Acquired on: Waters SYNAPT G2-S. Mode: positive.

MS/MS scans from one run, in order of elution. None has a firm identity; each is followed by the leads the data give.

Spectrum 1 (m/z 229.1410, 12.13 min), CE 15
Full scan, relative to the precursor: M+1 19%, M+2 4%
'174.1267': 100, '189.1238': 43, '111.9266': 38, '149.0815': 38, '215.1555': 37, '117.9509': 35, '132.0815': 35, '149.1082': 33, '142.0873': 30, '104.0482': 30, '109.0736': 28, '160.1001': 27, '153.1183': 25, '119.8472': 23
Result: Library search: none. No confident formula.

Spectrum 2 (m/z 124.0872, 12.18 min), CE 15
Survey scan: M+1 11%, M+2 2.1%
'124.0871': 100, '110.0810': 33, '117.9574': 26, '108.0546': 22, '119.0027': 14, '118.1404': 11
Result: Ion formula probably C6H10N3+. A better scan would help confirm this.

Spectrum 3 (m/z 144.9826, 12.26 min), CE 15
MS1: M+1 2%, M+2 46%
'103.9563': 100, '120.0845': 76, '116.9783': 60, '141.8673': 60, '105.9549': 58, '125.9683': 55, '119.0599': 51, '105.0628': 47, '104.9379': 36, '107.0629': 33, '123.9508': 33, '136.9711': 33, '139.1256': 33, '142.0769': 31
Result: Ion formula probably C5H2N2NaS+. A better scan would help confirm this. Much of the strong signal is not assigned to this ion.

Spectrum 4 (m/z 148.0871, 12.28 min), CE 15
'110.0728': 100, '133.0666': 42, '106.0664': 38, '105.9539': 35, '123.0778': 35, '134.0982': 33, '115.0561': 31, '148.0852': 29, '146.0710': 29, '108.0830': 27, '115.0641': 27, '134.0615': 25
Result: Ion formula probably C8H10N3+. Much of the strong signal is not assigned to this ion. The spectrum may be mixed.

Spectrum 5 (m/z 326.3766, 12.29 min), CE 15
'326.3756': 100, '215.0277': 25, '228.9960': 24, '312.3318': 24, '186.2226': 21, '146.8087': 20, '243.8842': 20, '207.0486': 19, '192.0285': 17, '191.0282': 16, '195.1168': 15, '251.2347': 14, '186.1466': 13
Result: Ion formula probably C22H48N+. A better scan would help confirm this. Much of the strong signal is not assigned to this ion. The spectrum may be mixed.

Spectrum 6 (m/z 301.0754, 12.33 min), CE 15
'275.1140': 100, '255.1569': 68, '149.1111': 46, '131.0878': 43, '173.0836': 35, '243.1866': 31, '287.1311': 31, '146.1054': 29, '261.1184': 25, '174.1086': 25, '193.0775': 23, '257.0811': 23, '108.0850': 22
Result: Composition C18H15NaOP+; not identified further. This ion alone may not settle the call. Much of the strong signal is not assigned to this ion. The spectrum may be mixed.

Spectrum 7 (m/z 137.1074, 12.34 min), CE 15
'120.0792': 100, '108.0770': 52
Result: Composition C8H13N2+; not identified further. A better scan would help confirm this. The spectrum may be mixed.

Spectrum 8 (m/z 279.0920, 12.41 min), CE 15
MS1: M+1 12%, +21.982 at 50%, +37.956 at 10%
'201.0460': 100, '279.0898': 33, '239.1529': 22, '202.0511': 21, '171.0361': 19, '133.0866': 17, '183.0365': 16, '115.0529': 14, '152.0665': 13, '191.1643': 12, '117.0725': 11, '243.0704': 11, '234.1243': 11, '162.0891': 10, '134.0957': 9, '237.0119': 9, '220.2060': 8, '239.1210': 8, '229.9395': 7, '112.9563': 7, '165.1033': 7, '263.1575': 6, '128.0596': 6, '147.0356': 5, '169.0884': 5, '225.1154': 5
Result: Tentatively Triphenylphosphine oxide, O=P(c1ccccc1)(c1ccccc1)c1ccccc1 (C18H15OP, [M+H]+). (p = 0.62).
Assigned peaks: m/z 201.0460 C12H10OP+ (loss of C6H6)
Candidates for C18H15OP [M+H]+, with the chance of each: Triphenylphosphine oxide, O=P(c1ccccc1)(c1ccccc1)c1ccccc1 0.62; not listed 0.38

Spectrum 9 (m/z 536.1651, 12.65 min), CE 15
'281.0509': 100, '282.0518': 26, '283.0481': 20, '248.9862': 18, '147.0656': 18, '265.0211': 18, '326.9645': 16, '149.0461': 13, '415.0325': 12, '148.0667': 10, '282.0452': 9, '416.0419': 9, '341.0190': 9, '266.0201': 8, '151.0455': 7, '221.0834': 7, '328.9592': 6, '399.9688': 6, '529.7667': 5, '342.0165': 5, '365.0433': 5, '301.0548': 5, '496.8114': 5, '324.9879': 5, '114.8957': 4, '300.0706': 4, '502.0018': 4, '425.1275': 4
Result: Likely siloxane background ion. (p = 0.95)

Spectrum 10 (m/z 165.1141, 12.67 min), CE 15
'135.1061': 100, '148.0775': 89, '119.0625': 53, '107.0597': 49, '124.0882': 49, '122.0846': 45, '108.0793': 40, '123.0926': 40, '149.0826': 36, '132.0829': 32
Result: Ion formula probably C8H13N4+. A better scan would help confirm this. The spectrum may be mixed.

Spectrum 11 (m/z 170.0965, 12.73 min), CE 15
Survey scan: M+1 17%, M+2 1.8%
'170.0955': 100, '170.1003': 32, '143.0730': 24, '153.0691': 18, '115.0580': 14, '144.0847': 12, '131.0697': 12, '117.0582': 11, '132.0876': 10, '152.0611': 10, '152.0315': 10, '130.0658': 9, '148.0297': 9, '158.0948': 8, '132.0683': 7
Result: Ion formula probably C12H12N+.

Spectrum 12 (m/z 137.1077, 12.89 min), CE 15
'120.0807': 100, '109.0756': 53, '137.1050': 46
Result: Likely formula C8H12N2 ([M+H]+, ion C8H13N2+). A better scan would help confirm this. (p = 0.81) The spectrum may be mixed.
Assigned peaks: m/z 120.0807 C8H10N+ (loss of NH3); m/z 109.0756 C6H9N2+ (loss of C2H4)
Candidates for C8H12N2 [M+H]+, with the chance of each: NCc1cccc(CN)c1 0.23; 2,3,3a,4,5,7-hexahydroindol-6-imine, N=C1CCC2CCN=C2C1 0.04; 4-(2-aminoethyl)aniline, NCCc1ccc(N)cc1 0.04; not listed 0.69

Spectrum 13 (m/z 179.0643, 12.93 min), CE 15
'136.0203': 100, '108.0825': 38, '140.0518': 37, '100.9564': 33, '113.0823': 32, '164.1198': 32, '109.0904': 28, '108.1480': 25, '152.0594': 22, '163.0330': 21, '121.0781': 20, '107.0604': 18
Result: Composition C9H11N2S+; not identified further. A better scan would help confirm this. Much of the strong signal is not assigned to this ion. The spectrum may be mixed.

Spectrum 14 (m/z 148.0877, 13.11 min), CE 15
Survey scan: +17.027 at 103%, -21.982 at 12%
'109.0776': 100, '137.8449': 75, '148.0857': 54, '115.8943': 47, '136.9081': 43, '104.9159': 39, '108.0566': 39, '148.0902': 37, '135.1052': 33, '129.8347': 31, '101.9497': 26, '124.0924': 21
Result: Ion formula probably C8H10N3+. A better scan would help confirm this. Much of the strong signal is not assigned to this ion.

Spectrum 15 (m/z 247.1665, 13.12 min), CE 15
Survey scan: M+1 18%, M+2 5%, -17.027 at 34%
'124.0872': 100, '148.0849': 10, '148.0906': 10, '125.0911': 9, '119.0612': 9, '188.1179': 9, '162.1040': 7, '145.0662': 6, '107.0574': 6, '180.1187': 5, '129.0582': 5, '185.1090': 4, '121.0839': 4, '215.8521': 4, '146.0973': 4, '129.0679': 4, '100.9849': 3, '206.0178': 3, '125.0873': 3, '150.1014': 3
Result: Composition C12H19N6+; not identified further. A better scan would help confirm this. (p = 0.97).
Assigned peaks: m/z 188.1179 C11H14N3+ (loss of CH5N3); m/z 162.1040 C9H12N3+ (loss of C3H7N3); m/z 124.0872 C6H10N3+; m/z 119.0612 C7H7N2+
